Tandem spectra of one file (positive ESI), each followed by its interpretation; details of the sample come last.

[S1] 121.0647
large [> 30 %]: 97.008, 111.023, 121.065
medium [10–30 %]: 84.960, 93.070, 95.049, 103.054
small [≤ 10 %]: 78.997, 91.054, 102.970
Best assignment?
Composition C8H9O+; not identified further. Much of the strong signal is not assigned to this ion. Elutes at 1.6 min.

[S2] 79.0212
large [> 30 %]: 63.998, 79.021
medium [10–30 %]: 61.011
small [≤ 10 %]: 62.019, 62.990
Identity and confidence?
Dimethyl sulfoxide, C[S+](C)[O-]; C2H6OS, [M+H]+. No standard was run. (p = 0.90). Elutes at 1.6 min.
Peak assignments: 79.021 C2H7OS+ (precursor) | 61.011 C2H5S+ loss of H2O
Possible structures for C2H6OS [M+H]+ (probability): 90% Dimethyl sulfoxide, C[S+](C)[O-] | 10% not listed

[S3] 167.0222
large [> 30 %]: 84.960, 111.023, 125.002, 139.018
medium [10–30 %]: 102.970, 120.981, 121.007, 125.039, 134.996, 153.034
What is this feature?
Reads as calcium adduct ion (CaC3H11O5+). (p = 0.53). Elutes at 1.6 min.

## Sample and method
Mass spectrometer: Q Exactive HF
Setting: river, Luxembourg monitoring
Method: LC-HRMS Q Exactive HF, positive mode
Material: river surface water
Extract: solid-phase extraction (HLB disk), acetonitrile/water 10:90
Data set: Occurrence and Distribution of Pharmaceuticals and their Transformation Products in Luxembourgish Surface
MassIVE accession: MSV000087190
